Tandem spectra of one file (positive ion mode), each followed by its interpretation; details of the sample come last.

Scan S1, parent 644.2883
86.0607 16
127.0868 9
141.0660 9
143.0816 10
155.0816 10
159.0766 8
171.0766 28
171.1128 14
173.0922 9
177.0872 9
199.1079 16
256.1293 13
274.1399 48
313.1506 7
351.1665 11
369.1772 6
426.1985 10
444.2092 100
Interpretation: Formula candidates: C25H46N3O16+ 0.14. By mass alone: 173.0922 C7H13N2O3+, 171.0766 C7H11N2O3+, 159.0766 C6H11N2O3+, 155.0816 C7H11N2O2+, 143.0816 C6H11N2O2+, 141.0660 C6H9N2O2+, 127.0868 C6H11N2O+, 86.0607 C4H8NO+. Retention time: 1.1 min.

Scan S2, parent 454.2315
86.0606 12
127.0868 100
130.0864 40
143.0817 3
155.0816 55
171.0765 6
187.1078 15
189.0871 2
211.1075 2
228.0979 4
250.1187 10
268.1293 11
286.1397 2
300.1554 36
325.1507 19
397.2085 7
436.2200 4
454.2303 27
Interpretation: Formula candidates: C20H32N5O7+ 0.09. By mass alone: 171.0765 C7H11N2O3+, 130.0864 C6H12NO2+, 127.0868 C6H11N2O+, 86.0606 C4H8NO+. Retention time: 1.1 min.

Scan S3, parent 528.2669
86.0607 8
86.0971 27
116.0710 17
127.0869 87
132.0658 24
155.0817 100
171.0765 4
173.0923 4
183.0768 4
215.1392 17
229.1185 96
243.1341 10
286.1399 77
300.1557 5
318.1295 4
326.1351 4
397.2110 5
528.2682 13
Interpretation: Formula candidates: C23H38N5O9+ 0.28. By mass alone: 155.0817 C7H11N2O2+, 132.0658 C5H10NO3+, 127.0869 C6H11N2O+, 116.0710 C5H10NO2+, 86.0971 C5H12N+, 86.0607 C4H8NO+. Possible markers: 86.0971 (leucine or isoleucine immonium). Retention time: 1.2 min.

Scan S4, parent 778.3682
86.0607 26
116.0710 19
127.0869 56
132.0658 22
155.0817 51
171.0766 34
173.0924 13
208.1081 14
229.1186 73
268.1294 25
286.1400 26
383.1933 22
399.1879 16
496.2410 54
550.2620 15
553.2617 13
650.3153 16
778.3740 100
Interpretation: By mass alone: 173.0924 C7H13N2O3+, 171.0766 C7H11N2O3+, 155.0817 C7H11N2O2+, 132.0658 C5H10NO3+, 127.0869 C6H11N2O+, 116.0710 C5H10NO2+, 86.0607 C4H8NO+. Retention time: 1.3 min.

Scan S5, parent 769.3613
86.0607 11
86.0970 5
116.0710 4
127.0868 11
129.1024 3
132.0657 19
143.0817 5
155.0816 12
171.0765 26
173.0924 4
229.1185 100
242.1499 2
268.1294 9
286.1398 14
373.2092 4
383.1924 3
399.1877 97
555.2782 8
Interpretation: By mass alone: 171.0765 C7H11N2O3+, 155.0816 C7H11N2O2+, 132.0657 C5H10NO3+, 127.0868 C6H11N2O+, 86.0607 C4H8NO+. Retention time: 1.2 min.

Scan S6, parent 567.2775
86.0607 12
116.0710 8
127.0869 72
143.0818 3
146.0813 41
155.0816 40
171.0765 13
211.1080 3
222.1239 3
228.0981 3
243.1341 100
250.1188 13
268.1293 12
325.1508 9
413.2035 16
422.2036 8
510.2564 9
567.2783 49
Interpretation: By mass alone: 171.0765 C7H11N2O3+, 155.0816 C7H11N2O2+, 146.0813 C6H12NO3+, 127.0869 C6H11N2O+, 116.0710 C5H10NO2+, 86.0607 C4H8NO+. Retention time: 1.2 min.

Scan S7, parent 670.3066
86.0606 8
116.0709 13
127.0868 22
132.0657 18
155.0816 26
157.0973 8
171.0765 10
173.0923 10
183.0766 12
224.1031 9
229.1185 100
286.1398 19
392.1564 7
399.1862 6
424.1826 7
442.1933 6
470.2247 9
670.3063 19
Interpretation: By mass alone: 173.0923 C7H13N2O3+, 171.0765 C7H11N2O3+, 157.0973 C7H13N2O2+, 132.0657 C5H10NO3+, 127.0868 C6H11N2O+, 116.0709 C5H10NO2+, 86.0606 C4H8NO+. Retention time: 1.2 min.

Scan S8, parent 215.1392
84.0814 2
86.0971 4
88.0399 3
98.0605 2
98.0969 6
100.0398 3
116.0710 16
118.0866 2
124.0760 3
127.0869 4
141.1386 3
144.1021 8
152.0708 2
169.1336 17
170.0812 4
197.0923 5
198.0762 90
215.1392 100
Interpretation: Ion C10H19N2O3+, likely [M+H]+ of C10H18N2O3; structure open. Retention time: 1.2 min.

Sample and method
Organism: Alteromonas
MS platform: Q Exactive
Preparation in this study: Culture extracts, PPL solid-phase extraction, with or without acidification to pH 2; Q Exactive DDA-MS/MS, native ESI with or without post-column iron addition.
Run details: genotype: wild type; medium: iron-supplemented medium; extract: PPL SPE, acidified to pH 2
Dataset: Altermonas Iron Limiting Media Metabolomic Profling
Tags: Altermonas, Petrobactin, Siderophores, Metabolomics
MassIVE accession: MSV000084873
